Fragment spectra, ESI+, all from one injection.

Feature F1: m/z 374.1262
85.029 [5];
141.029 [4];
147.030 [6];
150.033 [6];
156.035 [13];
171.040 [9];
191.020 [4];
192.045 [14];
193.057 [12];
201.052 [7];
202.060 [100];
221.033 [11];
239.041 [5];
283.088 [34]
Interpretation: Fragments with one fitting formula: 171.040 C6H7N2O4+, 85.029 C4H5O2+. No formula scored well. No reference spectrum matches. RT = 19 s

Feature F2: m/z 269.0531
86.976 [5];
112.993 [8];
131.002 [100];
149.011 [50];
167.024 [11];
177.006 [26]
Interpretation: Likely metal adduct ion. (p = 0.70). RT = 43 s

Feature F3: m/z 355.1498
91.055 [6] C7H7+;
120.081 [100] C8H10N+;
121.085 [9];
130.064 [16] C9H8N+;
144.080 [5] C10H10N+;
172.076 [7] C11H10NO+ (C5H13NO6 lost);
175.086 [23] C10H11N2O+ (C6H12O6 lost);
190.086 [10] C11H12NO2+ (C5H11NO5 lost);
200.070 [14];
203.079 [4];
217.098 [6] C12H13N2O2+ (C4H10O5 lost);
235.108 [21] C12H15N2O3+ (C4H8O4 lost);
240.123 [7] C12H18NO4+ (C4H5NO3 lost);
245.091 [8] C13H13N2O3+ (C3H10O4 lost)
Interpretation: Likely NC(CC(=O)O)C(=O)NC(Cc1ccccc1)C(=O)OCC(O)CO or a close isomer (C16H22N2O7, [M+H]+). Class: Carboxylic acids and derivatives. (p = 0.77). RT = 86 s.
Chance of each structure for C16H22N2O7 [M+H]+: NC(CC(=O)O)C(=O)NC(Cc1ccccc1)C(=O)OCC(O)CO 77%; not listed 23%

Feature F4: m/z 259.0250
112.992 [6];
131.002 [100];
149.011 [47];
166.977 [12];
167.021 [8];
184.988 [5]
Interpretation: Likely metal adduct ion. (p = 0.82). RT = 98 s

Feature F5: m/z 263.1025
91.055 [100] C7H7+ (C6H8N2O4 lost);
92.060 [5];
103.055 [4];
120.081 [35] C8H10N+ (C5H5NO4 lost);
121.084 [3];
130.064 [38] C9H8N+ (C4H7NO4 lost);
147.091 [21] C9H11N2+ (C4H4O4 lost);
157.075 [17] C10H9N2+ (C3H6O4 lost);
158.060 [14] C10H8NO+ (C3H7NO3 lost);
175.086 [82] C10H11N2O+ (C3H4O3 lost);
176.090 [10];
203.080 [25] C11H11N2O2+ (C2H4O2 lost);
245.091 [9] C13H13N2O3+ (H2O lost)
Interpretation: Likely O=C(O)CC1NC(=O)C(Cc2ccccc2)NC1=O or a close isomer (C13H14N2O4, [M+H]+). Class: Carboxylic acids and derivatives. (p = 0.71). RT = 126 s.
Chance of each structure for C13H14N2O4 [M+H]+: O=C(O)CC1NC(=O)C(Cc2ccccc2)NC1=O 71%; 6-amino-3-benzyl-1,4-oxazocane-2,5,8-trione, NC1CC(=O)OC(=O)C(Cc2ccccc2)NC1=O 4%; not listed 25%

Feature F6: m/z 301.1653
79.056 [8];
81.070 [4] C6H9+;
91.054 [21] C7H7+;
92.058 [4];
93.071 [80] C7H9+;
94.075 [5];
103.055 [5] C8H7+ (C7H18O6 lost);
105.045 [5];
105.070 [28] C8H9+ (C7H16O6 lost);
106.077 [8];
121.101 [100] C9H13+ (C6H12O6 lost);
122.105 [10];
131.002 [7];
133.075 [7]
Interpretation: Ion C15H25O6+, likely [M+H]+ of C15H24O6; structure open. (p = 0.86). RT = 275 s

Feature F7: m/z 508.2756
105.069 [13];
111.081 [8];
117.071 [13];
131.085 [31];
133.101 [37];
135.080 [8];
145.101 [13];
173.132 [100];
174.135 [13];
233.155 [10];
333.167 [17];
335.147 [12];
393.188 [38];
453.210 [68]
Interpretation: Fragments with one fitting formula: 173.132 C13H17+, 145.101 C11H13+, 133.101 C10H13+, 131.085 C10H11+, 111.081 C7H11O+, 105.069 C8H9+. No formula scored well. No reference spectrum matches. RT = 318 s

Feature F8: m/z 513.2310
91.055 [7] C7H7+;
105.070 [9] C8H9+;
111.080 [7] C7H11O+;
133.101 [22] C10H13+;
135.080 [7] C9H11O+;
173.132 [16] C13H17+;
275.126 [8];
333.168 [16] C17H26NaO5+ (C6H12O6 lost);
335.147 [9] C16H24NaO6+ (C7H14O5 lost);
393.188 [36];
394.192 [7];
453.210 [65] C21H34NaO9+ (C2H4O2 lost);
454.213 [18];
513.231 [100] C23H38NaO11+ (precursor)
Interpretation: Best ion formula, uncertain: C23H38NaO11+. (p = 0.59). RT = 319 s

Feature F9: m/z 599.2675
111.080 [5] C7H11O+;
117.070 [6] C9H9+;
131.085 [6] C10H11+;
159.117 [15] C12H15+;
199.148 [8] C15H19+;
359.183 [8] C19H28NaO5+;
361.162 [6] C18H26NaO6+;
419.203 [12] C21H32NaO7+ (C6H12O6 lost);
421.184 [5] C20H30NaO8+ (C7H14O5 lost);
479.226 [25];
480.230 [8];
539.247 [56] C25H40NaO11+ (C2H4O2 lost);
540.249 [15];
599.267 [100] C27H44NaO13+ (precursor)
Interpretation: Best ion formula, uncertain: C27H44NaO13+. (p = 0.53). RT = 334 s

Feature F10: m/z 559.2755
95.087 [7];
105.070 [10] C8H9+;
117.070 [7] C9H9+;
129.070 [11] C10H9+;
131.085 [11] C10H11+;
133.099 [7];
143.085 [21] C11H11+;
145.101 [12] C11H13+;
157.100 [21] C12H13+;
171.117 [10] C13H15+;
199.148 [100] C15H19+;
200.151 [17];
259.168 [25] C17H23O2+;
260.174 [5]
Interpretation: Best ion formula, uncertain: C27H43O12+. (p = 0.70). RT = 335 s

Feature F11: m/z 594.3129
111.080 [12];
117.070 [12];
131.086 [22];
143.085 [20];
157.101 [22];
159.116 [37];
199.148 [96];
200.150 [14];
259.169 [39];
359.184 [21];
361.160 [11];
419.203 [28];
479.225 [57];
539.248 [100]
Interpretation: Fragments with one fitting formula: 159.116 C12H15+, 157.101 C12H13+, 143.085 C11H11+, 131.086 C10H11+, 117.070 C9H9+. No formula scored well. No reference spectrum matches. RT = 336 s

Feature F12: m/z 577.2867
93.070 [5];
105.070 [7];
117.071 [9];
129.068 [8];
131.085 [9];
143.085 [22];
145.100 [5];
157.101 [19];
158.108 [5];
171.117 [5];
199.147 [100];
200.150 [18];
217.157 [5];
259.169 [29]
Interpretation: Fragments with one fitting formula: 171.117 C13H15+, 157.101 C12H13+, 143.085 C11H11+, 131.085 C10H11+, 105.070 C8H9+, 93.070 C7H9+. No formula scored well. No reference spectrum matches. RT = 338 s

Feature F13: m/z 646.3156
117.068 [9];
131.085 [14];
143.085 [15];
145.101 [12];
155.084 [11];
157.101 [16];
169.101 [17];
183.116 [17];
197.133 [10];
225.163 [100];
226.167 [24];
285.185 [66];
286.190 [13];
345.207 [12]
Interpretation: Fragments with one fitting formula: 169.101 C13H13+, 157.101 C12H13+, 145.101 C11H13+, 143.085 C11H11+, 131.085 C10H11+. No formula scored well. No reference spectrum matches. RT = 348 s

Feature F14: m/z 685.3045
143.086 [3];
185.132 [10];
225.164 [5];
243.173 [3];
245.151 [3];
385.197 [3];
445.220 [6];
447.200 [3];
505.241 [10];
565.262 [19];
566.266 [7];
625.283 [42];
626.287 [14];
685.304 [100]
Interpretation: Precursor loses C2H4O2 to 625.283, C6H12O6 to 505.241. Fragments with one fitting formula: 143.086 C11H11+. No formula scored well. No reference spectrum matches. RT = 349 s

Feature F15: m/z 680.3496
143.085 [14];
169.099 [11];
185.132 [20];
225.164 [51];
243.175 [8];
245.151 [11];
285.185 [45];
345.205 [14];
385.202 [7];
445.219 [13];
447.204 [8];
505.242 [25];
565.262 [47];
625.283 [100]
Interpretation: Fragments with one fitting formula: 143.085 C11H11+. No formula scored well. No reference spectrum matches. RT = 351 s

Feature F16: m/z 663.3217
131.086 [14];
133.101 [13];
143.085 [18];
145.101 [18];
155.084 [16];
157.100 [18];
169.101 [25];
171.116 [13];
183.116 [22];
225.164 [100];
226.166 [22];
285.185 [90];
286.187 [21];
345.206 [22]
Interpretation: Fragments with one fitting formula: 169.101 C13H13+, 157.100 C12H13+, 145.101 C11H13+, 143.085 C11H11+, 133.101 C10H13+, 131.086 C10H11+. No formula scored well. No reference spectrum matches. RT = 351 s

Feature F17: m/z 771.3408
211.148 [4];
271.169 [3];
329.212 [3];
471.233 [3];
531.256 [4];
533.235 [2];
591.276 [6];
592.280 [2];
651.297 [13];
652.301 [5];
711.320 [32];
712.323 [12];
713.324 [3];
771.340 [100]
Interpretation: Precursor loses C2H4O2 to 711.320, C6H12O6 to 591.276. No formula scored well. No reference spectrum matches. RT = 360 s

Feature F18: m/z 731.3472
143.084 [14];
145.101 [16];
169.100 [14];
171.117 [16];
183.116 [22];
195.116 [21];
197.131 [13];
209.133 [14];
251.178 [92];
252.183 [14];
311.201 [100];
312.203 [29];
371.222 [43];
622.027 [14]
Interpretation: Fragments with one fitting formula: 171.117 C13H15+, 145.101 C11H13+. Candidate ion formulas, none certain: C33H56NaO16+ 0.17. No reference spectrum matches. RT = 361 s

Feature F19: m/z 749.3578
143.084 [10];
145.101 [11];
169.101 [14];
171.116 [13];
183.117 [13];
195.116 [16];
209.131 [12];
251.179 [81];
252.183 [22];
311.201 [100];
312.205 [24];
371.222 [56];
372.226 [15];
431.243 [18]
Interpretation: Fragments with one fitting formula: 171.116 C13H15+, 169.101 C13H13+, 145.101 C11H13+. No formula scored well. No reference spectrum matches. RT = 361 s

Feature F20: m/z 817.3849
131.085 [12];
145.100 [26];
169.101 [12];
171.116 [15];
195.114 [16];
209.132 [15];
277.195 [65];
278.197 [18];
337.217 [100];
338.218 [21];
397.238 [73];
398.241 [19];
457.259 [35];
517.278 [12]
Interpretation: Fragments with one fitting formula: 169.101 C13H13+, 145.100 C11H13+, 131.085 C10H11+. No formula scored well. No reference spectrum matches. RT = 370 s

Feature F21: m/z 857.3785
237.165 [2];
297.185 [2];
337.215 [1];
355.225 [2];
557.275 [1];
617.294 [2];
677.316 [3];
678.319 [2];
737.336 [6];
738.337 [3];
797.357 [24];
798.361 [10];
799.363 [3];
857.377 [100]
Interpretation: Precursor loses C2H4O2 to 797.357, C6H12O6 to 677.316. No formula scored well. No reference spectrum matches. RT = 372 s

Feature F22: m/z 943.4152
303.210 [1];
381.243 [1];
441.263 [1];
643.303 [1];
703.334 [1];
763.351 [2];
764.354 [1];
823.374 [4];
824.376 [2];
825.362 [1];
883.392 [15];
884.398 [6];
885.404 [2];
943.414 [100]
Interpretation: Precursor loses C2H4O2 to 883.392, C6H12O6 to 763.351. No formula scored well. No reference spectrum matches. RT = 380 s

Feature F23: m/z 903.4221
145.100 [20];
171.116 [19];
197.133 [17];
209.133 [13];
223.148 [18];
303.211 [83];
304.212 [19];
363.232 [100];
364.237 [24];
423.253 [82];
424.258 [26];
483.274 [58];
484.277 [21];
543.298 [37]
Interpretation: Fragments with one fitting formula: 171.116 C13H15+. No formula scored well. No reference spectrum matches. RT = 380 s

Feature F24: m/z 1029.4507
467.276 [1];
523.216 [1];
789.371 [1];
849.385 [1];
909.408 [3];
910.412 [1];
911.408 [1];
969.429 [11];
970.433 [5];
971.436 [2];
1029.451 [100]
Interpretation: Precursor loses C2H4O2 to 969.429, C6H12O6 to 849.385. No formula scored well. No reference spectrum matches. RT = 390 s

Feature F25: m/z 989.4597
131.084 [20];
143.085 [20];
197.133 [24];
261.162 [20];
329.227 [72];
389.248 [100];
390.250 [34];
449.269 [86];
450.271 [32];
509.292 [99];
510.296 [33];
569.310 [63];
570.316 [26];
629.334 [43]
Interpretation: Fragments with one fitting formula: 143.085 C11H11+. No formula scored well. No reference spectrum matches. RT = 390 s

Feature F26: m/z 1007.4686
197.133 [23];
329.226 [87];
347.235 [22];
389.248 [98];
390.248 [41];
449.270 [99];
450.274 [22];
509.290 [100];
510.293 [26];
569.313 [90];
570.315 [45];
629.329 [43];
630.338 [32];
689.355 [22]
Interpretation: No formula scored well. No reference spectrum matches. RT = 393 s

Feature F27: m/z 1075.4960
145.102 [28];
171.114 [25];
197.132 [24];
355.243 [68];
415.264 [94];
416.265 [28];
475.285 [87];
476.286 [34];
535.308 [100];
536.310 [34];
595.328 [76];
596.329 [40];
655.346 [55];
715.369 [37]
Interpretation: Fragments with one fitting formula: 145.102 C11H13+. No formula scored well. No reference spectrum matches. RT = 400 s

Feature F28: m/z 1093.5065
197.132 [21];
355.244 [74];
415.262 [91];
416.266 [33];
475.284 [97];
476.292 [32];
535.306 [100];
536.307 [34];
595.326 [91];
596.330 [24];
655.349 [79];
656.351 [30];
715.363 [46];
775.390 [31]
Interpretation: No formula scored well. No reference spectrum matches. RT = 401 s

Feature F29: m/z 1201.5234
1021.456 [1] C49H74NaO21+ (C6H12O6 lost);
1081.483 [2];
1082.478 [1];
1141.504 [9];
1142.510 [4];
1143.511 [2];
1201.525 [100] C55H86NaO27+ (precursor)
Interpretation: Best ion formula, uncertain: C55H86NaO27+. Class: Steroids and steroid derivatives. (p = 0.59). RT = 405 s

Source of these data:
Source given for the study: food metagenome
Acquired on: maXis
Material: food
Method: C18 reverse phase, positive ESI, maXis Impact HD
Extract: ethanol-water
Data set: GFOP - Food - Plate1-26;28
Keywords: Food, Global FoodOmics, GFOP, Beverage
MassIVE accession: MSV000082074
